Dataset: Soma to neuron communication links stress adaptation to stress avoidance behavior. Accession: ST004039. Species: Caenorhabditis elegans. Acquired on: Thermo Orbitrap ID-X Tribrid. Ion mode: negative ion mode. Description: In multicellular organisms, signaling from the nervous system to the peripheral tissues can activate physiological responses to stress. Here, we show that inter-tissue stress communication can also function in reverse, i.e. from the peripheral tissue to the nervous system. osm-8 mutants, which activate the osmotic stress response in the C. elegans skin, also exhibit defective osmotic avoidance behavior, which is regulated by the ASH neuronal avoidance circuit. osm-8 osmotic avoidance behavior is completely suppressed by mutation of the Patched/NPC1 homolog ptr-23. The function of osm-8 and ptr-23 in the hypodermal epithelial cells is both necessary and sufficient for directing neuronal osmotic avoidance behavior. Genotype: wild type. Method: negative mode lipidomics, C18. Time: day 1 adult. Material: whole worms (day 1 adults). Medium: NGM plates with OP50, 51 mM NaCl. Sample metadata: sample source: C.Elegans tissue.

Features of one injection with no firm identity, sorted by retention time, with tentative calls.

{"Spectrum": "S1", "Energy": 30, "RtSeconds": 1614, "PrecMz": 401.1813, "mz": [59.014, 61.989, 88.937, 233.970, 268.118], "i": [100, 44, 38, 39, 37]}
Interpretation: Composition C19H29O9-; not identified further. A better scan would help confirm this. The spectrum may be mixed.

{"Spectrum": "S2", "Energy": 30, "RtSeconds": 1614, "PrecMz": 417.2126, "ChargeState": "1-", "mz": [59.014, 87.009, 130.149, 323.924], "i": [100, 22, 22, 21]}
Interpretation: Tentative composition C20H33O9-.
Peaks:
59.014 = C2H3O2-
87.009 = C3H3O3-

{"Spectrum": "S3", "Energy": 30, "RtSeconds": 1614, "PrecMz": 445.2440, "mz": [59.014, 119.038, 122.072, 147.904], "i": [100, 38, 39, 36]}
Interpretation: Tentative composition C22H37O9-. A better scan would help confirm this. Much of the strong signal is not assigned to this ion. The spectrum may be mixed.

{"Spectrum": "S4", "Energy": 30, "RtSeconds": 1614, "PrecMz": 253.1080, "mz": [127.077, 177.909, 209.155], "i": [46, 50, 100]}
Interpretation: Tentative composition C13H17O5-. Another ion of the same compound would help confirm this. The spectrum may be mixed.

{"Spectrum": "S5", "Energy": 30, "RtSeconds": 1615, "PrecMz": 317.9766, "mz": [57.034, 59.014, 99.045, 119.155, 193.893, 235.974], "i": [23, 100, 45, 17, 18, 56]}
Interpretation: No confident formula. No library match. The spectrum may be mixed.

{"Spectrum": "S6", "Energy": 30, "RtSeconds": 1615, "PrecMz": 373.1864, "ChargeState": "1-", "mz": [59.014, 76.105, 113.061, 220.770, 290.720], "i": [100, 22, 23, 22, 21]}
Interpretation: Tentative composition C18H29O8-.
Peaks:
59.014 = C2H3O2-
113.061 = C6H9O2-

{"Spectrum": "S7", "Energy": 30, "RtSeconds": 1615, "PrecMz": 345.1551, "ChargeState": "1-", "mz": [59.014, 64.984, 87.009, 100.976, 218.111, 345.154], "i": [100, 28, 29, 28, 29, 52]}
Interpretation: Tentative composition C16H25O8-.
Peaks:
59.014 = C2H3O2-
87.009 = C3H3O3-
345.154 = C16H25O8- (precursor)

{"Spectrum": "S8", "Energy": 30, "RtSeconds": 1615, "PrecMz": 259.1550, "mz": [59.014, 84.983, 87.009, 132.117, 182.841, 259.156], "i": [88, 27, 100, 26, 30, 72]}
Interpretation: Tentative composition C13H23O5-. The spectrum may be mixed.
Peaks:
59.014 = C2H3O2-
87.009 = C3H3O3-
259.156 = C13H23O5- (precursor)

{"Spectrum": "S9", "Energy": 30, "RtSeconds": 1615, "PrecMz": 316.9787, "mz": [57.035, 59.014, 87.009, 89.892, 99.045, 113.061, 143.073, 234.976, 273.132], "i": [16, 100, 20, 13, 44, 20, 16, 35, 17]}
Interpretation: Probably not a sample metabolite as such: salt cluster ion, C2H11O9Na6-. The spectrum may be mixed.

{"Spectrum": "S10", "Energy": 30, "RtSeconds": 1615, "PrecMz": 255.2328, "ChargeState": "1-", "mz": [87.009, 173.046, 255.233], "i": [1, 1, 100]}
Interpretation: Composition C16H31O2-; not identified further. A better scan would help confirm this.

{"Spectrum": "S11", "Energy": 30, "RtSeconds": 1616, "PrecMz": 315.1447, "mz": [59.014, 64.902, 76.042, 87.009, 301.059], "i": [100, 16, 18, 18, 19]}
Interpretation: Tentative composition C15H23O7-.
Peaks:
59.014 = C2H3O2-
87.009 = C3H3O3-

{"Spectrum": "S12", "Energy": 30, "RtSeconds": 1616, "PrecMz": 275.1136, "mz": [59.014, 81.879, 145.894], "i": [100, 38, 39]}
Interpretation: Tentative composition C12H19O7-. The spectrum may be mixed.
Peaks:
59.014 = C2H3O2-

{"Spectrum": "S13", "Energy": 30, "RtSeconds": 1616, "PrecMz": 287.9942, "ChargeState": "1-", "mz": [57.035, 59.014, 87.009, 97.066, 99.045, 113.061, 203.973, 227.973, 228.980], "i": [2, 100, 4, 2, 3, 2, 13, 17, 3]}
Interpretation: Neutral losses: C2H4O2 to 227.973. Tentative formulas, best first: C8H8N3O5P2-, score 0.62; C6H11NO8PS-, score 0.34. Top candidate: [M-H]- of C8H9N3O5P2. Assuming C8H8N3O5P2-: peaks explained: 227.973 C6H4N3O3P2-, 203.973 C4H4N3O3P2-, 59.014 C2H3O2-. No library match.

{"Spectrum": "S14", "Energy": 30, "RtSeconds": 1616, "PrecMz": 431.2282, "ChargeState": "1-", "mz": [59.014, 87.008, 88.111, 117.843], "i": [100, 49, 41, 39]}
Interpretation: Tentative composition C21H35O9-.
Peaks:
59.014 = C2H3O2-
87.008 = C3H3O3-

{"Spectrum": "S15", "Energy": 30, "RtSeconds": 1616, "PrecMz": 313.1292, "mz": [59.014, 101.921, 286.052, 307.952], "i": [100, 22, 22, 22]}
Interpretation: Tentative composition C15H21O7-. A better scan would help confirm this. The spectrum may be mixed.
Peaks:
59.014 = C2H3O2-

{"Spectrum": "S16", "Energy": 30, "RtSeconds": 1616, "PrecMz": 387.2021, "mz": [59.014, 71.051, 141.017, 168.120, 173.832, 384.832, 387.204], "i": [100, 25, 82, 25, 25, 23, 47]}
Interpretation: Tentative composition C19H31O8-. A better scan would help confirm this. The spectrum may be mixed.

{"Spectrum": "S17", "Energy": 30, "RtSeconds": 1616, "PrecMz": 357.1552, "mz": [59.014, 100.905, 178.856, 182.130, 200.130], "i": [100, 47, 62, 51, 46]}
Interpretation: Tentative composition C17H25O8-. A better scan would help confirm this. Much of the strong signal is not assigned to this ion. The spectrum may be mixed.

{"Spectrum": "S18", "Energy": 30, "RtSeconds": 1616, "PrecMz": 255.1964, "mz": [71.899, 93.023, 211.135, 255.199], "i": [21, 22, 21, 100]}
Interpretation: Tentative composition C15H27O3-. The spectrum may be mixed.

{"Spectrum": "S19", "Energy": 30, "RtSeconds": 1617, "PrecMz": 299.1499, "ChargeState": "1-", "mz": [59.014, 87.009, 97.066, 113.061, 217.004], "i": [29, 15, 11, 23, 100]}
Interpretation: Tentative composition C15H23O6-. Another ion of the same compound would help confirm this. Much of the strong signal is not assigned to this ion. The spectrum may be mixed.

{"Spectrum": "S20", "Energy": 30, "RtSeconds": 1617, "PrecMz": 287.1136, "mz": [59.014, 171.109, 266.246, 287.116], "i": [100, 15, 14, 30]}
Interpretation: Tentative composition C13H19O7-.
Peaks:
59.014 = C2H3O2-
287.116 = C13H19O7- (precursor)

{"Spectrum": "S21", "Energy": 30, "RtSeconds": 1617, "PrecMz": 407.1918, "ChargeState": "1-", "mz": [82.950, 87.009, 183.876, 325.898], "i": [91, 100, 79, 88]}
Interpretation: Tentative composition C18H31O10-. Much of the strong signal is not assigned to this ion.

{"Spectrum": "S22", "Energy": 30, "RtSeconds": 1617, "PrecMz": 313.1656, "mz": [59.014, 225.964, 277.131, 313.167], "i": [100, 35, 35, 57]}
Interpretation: Tentative composition C16H25O6-. A better scan would help confirm this. The spectrum may be mixed.
Peaks:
59.014 = C2H3O2-
313.167 = C16H25O6- (precursor)

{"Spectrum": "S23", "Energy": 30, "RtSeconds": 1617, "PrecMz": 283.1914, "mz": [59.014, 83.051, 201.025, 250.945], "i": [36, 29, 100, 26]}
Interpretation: Tentative composition C16H27O4-. A better scan would help confirm this. The spectrum may be mixed.

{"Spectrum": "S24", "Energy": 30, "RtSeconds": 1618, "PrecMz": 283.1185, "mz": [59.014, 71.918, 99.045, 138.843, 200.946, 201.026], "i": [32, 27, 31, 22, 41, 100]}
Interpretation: Tentative composition C14H19O6-. Another ion of the same compound would help confirm this. The spectrum may be mixed.

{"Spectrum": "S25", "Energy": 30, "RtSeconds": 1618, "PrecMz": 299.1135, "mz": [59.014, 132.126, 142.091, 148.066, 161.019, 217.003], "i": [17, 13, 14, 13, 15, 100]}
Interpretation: Tentative composition C14H19O7-. Another ion of the same compound would help confirm this. Much of the strong signal is not assigned to this ion. The spectrum may be mixed.

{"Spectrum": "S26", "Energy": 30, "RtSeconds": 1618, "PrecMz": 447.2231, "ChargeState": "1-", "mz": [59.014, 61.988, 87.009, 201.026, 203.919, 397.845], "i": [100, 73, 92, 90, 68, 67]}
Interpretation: Tentative composition C21H35O10-.

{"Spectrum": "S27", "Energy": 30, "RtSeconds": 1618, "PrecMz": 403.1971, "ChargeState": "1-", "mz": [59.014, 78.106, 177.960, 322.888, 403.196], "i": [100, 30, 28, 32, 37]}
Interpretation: Composition C19H31O9-; not identified further. A better scan would help confirm this.
Peaks:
59.014 = C2H3O2-
403.196 = C19H31O9- (precursor)

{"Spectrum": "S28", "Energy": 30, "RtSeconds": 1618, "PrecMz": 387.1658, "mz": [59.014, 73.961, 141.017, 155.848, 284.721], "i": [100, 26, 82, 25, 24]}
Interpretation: Tentative composition C18H27O9-. Much of the strong signal is not assigned to this ion. The spectrum may be mixed.

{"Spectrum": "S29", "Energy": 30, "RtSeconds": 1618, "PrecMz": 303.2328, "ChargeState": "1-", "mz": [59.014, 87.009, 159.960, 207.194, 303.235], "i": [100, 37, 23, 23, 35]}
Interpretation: Tentative composition C20H31O2-. A better scan would help confirm this. The spectrum may be mixed.
Peaks:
59.014 = C2H3O2-
303.235 = C20H31O2- (precursor)

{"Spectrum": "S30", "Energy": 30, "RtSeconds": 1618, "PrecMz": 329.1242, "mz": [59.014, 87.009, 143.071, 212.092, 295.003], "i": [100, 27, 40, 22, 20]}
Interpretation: Tentative composition C15H21O8-. The spectrum may be mixed.
Peaks:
59.014 = C2H3O2-
87.009 = C3H3O3-
143.071 = C7H11O3-
